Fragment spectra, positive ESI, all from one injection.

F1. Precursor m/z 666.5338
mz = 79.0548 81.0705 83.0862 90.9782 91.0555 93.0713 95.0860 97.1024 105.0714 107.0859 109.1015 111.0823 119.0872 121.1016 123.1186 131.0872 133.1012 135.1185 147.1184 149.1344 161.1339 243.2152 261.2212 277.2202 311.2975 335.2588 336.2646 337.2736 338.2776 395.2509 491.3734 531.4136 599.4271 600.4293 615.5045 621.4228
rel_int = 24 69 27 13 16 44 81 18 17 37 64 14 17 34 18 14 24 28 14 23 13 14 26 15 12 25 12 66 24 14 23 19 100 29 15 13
annotation = [C6H7+] [C6H9+] [C6H11+] - - - [C7H11+] - - [C8H11+] [C8H13+] - - [C9H13+] - - [C10H13+] - - - - - [C18H29O+] - - [C21H35O3+] - [C21H37O3+] - - [C30H51O5+ loss of C9H21NO2] - - - - -
ID: Ion formula probably C39H72NO7+. (p = 0.56). It comes off at 6.3 min.

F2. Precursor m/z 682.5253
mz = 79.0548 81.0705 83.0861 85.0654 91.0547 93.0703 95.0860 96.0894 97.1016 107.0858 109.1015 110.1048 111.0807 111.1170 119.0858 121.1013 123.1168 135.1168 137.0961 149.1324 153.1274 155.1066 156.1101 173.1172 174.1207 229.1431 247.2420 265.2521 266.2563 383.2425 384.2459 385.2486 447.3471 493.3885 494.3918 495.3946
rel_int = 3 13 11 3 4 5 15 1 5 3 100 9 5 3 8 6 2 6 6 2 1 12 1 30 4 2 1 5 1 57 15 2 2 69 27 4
annotation = - [C6H9+] [C6H11+] - - [C7H9+] [C7H11+] - [C7H13+] - [C8H13+] - [C7H11O+] - [C9H11+] [C9H13+] - [C10H15+] [C9H13O+] - - [C9H15O2+] - [C9H17O3+] - - - [C18H33O+] - [C21H35O6+] - - - [C30H53O5+ loss of C9H19NO3] - -
ID: Ion formula probably C39H72NO8+. It comes off at 6.4 min.

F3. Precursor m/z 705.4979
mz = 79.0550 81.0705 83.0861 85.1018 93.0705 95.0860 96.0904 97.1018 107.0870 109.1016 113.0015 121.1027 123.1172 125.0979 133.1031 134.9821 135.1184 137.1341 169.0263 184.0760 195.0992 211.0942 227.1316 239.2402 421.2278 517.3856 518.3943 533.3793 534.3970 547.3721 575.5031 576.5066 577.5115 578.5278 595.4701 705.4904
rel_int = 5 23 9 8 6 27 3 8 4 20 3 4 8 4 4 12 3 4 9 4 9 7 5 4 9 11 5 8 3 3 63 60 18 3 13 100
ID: Low-mass fragments fit 123.1172 C9H15+, 109.1016 C8H13+, 97.1018 C7H13+, 95.0860 C7H11+, 93.0705 C7H9+, 85.1018 C6H13+, 83.0861 C6H11+, 81.0705 C6H9+, 79.0550 C6H7+. It comes off at 6.4 min.

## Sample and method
Source: Zea mays
MS platform: Q-Exactive
Method: Q-Exactive LC-MS/MS
Health: infected
Dataset: 3D-Maize I
